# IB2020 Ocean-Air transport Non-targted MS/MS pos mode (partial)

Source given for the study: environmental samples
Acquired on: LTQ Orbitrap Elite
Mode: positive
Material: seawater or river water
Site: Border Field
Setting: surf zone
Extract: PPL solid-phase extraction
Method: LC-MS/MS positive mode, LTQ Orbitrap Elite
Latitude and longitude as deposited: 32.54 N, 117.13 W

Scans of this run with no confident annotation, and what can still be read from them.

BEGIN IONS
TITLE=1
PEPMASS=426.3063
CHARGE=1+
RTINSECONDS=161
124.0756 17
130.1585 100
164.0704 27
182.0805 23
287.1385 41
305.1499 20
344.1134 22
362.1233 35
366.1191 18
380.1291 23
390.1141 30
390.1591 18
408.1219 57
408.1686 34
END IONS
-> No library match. No confident formula. Fragments with one fitting formula: 130.1585 C8H20N+, 124.0756 C7H10NO+.

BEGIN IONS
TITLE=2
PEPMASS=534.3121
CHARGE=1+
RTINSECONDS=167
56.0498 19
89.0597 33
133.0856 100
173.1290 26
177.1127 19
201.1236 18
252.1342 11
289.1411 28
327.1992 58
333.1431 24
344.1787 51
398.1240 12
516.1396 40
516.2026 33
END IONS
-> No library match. No confident formula. Fragments with one fitting formula: 133.0856 C6H13O3+, 89.0597 C4H9O2+, 56.0498 C3H6N+.

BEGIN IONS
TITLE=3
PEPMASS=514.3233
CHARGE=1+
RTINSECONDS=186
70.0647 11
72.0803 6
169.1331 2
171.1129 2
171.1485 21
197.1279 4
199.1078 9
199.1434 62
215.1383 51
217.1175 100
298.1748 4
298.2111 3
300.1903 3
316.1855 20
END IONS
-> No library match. Tentative formulas, best first: C24H44N5O7+, score 0.18. Fragments with one fitting formula: 171.1485 C9H19N2O+, 72.0803 C4H10N+, 70.0647 C4H8N+.

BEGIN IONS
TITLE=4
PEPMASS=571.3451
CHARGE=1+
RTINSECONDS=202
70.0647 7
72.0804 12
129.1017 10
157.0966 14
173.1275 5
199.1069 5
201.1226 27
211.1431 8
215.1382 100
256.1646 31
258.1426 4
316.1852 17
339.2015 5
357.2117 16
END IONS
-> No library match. Tentative formulas, best first: C26H47N6O8+, score 0.46. Fragments with one fitting formula: 173.1275 C8H17N2O2+, 157.0966 C7H13N2O2+, 129.1017 C6H13N2O+, 72.0804 C4H10N+, 70.0647 C4H8N+.

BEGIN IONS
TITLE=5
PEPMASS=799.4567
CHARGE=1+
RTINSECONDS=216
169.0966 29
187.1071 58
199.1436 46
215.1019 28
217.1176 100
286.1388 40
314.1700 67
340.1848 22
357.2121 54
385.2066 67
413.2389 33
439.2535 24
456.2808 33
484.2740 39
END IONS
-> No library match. No confident formula. Fragments with one fitting formula: 169.0966 C8H13N2O2+.

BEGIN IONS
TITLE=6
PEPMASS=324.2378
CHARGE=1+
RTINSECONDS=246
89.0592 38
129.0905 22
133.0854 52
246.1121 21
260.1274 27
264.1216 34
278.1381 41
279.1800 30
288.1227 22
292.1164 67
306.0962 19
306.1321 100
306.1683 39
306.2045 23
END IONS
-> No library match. No confident formula. Neutral losses: C2H7N to 279.1800. Fragments with one fitting formula: 133.0854 C6H13O3+, 89.0592 C4H9O2+.

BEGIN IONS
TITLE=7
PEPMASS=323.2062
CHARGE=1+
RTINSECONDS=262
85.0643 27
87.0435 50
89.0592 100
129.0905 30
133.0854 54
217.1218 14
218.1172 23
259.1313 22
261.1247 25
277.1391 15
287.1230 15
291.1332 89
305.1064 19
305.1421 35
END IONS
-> Ion formula C15H31O7+; adduct and structure open. This ion alone may not settle the call.

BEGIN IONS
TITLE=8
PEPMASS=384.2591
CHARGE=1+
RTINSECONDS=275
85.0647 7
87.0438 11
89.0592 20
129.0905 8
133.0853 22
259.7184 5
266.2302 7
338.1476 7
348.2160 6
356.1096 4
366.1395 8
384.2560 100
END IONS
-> Tentatively C=CCOCCOCCOCCOCCOCCOCCOCCO (C17H34O8, [M+NH4]+).
Chance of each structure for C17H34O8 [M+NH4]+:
59% C=CCOCCOCCOCCOCCOCCOCCOCCO
7% C=C(C)OCCOCCOCCOCCOCCOCCOCCO
34% none of these
Annotated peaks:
384.2560 C17H38NO8+ precursor
133.0853 C6H13O3+
129.0905 C7H13O2+
89.0592 C4H9O2+
87.0438 C4H7O2+
85.0647 C5H9O+

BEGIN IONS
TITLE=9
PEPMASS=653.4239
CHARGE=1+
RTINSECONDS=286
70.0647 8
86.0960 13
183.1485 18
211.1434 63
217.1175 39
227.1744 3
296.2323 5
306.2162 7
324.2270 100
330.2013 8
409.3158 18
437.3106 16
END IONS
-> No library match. No confident formula. Fragments with one fitting formula: 86.0960 C5H12N+, 70.0647 C4H8N+.

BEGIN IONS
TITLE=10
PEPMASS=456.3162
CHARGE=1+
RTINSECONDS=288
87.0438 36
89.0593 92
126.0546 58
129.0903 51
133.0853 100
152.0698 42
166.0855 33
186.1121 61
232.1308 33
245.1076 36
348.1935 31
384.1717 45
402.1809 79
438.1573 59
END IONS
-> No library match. No confident formula. Fragments with one fitting formula: 152.0698 C8H10NO2+, 133.0853 C6H13O3+, 129.0903 C7H13O2+, 126.0546 C6H8NO2+, 89.0593 C4H9O2+, 87.0438 C4H7O2+.

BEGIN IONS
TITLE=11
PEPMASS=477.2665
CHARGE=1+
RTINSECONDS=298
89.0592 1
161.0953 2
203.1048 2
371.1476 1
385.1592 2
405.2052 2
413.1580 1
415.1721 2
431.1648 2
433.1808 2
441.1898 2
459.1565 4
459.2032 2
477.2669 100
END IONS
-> Ion formula C21H42NaO10+; adduct and structure open. This ion alone may not settle the call.

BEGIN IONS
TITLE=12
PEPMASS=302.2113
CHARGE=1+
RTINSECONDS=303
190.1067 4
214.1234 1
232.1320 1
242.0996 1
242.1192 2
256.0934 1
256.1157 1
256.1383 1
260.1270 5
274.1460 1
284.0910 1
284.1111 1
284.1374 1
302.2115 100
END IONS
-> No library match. No confident formula.

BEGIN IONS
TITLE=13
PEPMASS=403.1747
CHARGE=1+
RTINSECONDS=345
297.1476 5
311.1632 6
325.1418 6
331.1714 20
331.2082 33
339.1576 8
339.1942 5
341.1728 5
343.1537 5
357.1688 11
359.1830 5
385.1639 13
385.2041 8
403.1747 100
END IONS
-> Best ion formula, uncertain: C22H27O7+. This ion alone may not settle the call.
Annotated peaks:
403.1747 C22H27O7+ precursor
385.1639 C22H25O6+ loss of H2O
359.1830 C21H27O5+ loss of CO2
357.1688 C21H25O5+ loss of CH2O2
343.1537 C20H23O5+ loss of C2H4O2
341.1728 C21H25O4+ loss of CH2O3
339.1576 C21H23O4+ loss of CH2O2 + H2O
325.1418 C20H21O4+ loss of C2H6O3
311.1632 C20H23O3+ loss of C2H4O4
297.1476 C19H21O3+ loss of C3H6O4

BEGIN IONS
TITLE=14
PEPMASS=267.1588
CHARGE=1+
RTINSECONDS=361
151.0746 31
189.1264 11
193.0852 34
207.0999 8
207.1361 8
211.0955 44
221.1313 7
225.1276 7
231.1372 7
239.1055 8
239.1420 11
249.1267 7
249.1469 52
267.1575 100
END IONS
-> Likely formula C15H22O4 ([M+H]+, ion C15H23O4+).
Annotated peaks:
267.1575 C15H23O4+ precursor
249.1469 C15H21O3+ loss of H2O
231.1372 C15H19O2+ loss of 2 H2O
211.0955 C11H15O4+ loss of C4H8
207.0999 C12H15O3+ loss of C3H8O
193.0852 C11H13O3+ loss of C4H10O
189.1264 C13H17O+ loss of C2H6O3
151.0746 C9H11O2+ loss of C6H12O2

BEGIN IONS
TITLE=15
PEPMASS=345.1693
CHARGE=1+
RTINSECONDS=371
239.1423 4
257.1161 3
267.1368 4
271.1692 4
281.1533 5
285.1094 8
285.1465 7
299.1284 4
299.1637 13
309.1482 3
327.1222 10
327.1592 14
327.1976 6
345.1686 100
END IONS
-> Ion formula C20H25O5+; adduct and structure open.
Annotated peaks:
345.1686 C20H25O5+ precursor
309.1482 C20H21O3+ loss of 2 H2O
299.1637 C19H23O3+ loss of CH2O2
285.1465 C18H21O3+ loss of C2H4O2
281.1533 C19H21O2+ loss of CH2O2 + H2O
271.1692 C18H23O2+ loss of C2H2O3
267.1368 C18H19O2+ loss of C2H6O3
257.1161 C16H17O3+ loss of C4H8O2
239.1423 C17H19O+ loss of C3H6O4

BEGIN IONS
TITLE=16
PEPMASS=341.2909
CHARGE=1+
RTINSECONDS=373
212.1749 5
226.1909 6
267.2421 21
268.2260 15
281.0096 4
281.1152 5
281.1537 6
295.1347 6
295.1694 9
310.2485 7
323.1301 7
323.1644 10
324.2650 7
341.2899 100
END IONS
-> Ion formula C18H37N4O2+; adduct and structure open. This scan alone may not settle the call.

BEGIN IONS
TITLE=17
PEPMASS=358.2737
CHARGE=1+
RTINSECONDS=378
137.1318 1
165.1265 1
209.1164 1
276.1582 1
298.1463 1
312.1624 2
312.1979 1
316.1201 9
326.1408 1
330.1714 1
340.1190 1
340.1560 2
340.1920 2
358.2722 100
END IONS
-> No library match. No confident formula. Fragments with one fitting formula: 165.1265 C11H17O+, 137.1318 C10H17+.

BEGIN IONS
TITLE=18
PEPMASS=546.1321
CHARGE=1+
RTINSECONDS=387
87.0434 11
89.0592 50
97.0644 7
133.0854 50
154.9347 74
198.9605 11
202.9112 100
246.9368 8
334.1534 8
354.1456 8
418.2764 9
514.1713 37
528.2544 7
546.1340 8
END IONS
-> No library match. No confident formula. Fragments with one fitting formula: 133.0854 C6H13O3+, 97.0644 C6H9O+, 89.0592 C4H9O2+, 87.0434 C4H7O2+.

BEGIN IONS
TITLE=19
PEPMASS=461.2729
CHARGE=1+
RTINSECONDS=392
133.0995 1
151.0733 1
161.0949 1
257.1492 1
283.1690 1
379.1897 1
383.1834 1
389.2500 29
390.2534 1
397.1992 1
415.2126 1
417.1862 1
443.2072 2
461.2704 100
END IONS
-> Likely formula C21H42O9 ([M+Na]+, ion C21H42NaO9+). This scan alone may not settle the call.
Chance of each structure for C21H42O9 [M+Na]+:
42% CCCCCCOCCOCCOCCOCCOCCOCCOCCC(=O)O
6% CC(O)COC(C)COC(C)COC(C)COC(C)COC(C)COCCC(=O)O
52% none of these
Annotated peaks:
461.2704 C21H42NaO9+ precursor
389.2500 C18H38NaO7+ loss of C3H4O2

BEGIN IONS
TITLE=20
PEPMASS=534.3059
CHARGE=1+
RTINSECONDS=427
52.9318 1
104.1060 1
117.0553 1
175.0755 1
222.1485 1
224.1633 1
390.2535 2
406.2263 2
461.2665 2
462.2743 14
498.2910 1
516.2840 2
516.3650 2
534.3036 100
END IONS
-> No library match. No confident formula. Fragments with one fitting formula: 104.1060 C5H14NO+.

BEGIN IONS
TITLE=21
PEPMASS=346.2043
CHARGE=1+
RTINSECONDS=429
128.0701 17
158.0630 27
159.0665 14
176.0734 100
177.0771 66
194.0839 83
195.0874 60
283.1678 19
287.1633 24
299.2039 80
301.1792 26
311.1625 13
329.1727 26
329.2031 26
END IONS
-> Best ion formula, uncertain: C17H32NO4S+. This scan alone may not settle the call.

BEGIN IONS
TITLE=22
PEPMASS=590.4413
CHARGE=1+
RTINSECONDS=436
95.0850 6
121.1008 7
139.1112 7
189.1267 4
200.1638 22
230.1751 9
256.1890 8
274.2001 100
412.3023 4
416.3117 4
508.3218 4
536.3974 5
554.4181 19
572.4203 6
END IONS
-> Best ion formula, uncertain: C35H60NO6+.
Annotated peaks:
554.4181 C35H56NO4+ loss of 2 H2O
274.2001 C14H28NO4+
256.1890 C14H26NO3+
230.1751 C12H24NO3+
200.1638 C11H22NO2+
139.1112 C9H15O+
121.1008 C9H13+
95.0850 C7H11+

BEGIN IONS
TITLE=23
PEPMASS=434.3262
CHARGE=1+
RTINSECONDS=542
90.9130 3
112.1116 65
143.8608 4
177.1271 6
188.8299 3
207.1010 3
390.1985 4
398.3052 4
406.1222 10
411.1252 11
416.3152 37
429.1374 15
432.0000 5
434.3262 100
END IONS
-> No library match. Tentative formulas, best first: C26H44NO4+, score 0.92. If C26H44NO4+: peaks explained: 416.3152 C26H42NO3+, 398.3052 C26H40NO2+, 207.1010 C12H15O3+, 177.1271 C12H17O+, 112.1116 C7H14N+. Neutral losses: H2O to 416.3152.

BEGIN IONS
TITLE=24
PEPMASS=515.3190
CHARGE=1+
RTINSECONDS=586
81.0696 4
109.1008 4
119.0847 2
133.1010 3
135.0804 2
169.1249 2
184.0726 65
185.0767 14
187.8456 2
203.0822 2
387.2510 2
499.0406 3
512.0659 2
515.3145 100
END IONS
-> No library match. No confident formula. Fragments with one fitting formula: 109.1008 C8H13+, 81.0696 C6H9+.

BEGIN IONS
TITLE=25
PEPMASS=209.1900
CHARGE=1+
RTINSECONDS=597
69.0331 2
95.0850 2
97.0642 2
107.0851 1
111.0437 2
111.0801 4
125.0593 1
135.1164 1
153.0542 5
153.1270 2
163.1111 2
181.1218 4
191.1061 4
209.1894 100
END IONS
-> Likely formula C14H24O ([M+H]+, ion C14H25O+).
Annotated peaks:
209.1894 C14H25O+ precursor
153.1270 C10H17O+ loss of C4H8
135.1164 C10H15+ loss of C4H10O
111.0801 C7H11O+ loss of C7H14
107.0851 C8H11+ loss of C6H14O
97.0642 C6H9O+ loss of C8H16
95.0850 C7H11+ loss of C7H14O
69.0331 C4H5O+ loss of C10H20

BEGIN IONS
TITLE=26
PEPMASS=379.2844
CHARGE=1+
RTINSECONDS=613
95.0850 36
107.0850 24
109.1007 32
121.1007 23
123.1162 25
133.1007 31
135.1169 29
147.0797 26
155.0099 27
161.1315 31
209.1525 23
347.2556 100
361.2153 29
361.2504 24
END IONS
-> Likely formula C23H38O4 ([M+H]+, ion C23H39O4+).
Chance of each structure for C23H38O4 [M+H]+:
17% Meteneprost, C=C1CC(O)C(C=CC(O)C(C)(C)CCCC)C1CC=CCCCC(=O)O
6% Cyahookerin E, COC1CC2C3=C(C(C)C)CCC3(C)CCC2(C)C(O)C=C1C(OC)OC
5% COC1(OC)CCC2(C)C(CCC3C2CCC2(C)C(OC(C)=O)CCC32)C1
72% none of these
Annotated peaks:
347.2556 C22H35O3+ loss of CH4O
209.1525 C13H21O2+ loss of C10H18O2
161.1315 C12H17+
147.0797 C10H11O+
135.1169 C10H15+
133.1007 C10H13+
123.1162 C9H15+
121.1007 C9H13+
109.1007 C8H13+
107.0850 C8H11+
95.0850 C7H11+

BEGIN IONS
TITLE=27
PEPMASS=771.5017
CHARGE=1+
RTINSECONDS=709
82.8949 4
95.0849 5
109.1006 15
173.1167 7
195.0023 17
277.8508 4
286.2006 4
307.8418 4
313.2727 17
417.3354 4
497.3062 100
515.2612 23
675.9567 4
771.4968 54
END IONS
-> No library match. No confident formula. Fragments with one fitting formula: 173.1167 C9H17O3+, 109.1006 C8H13+.
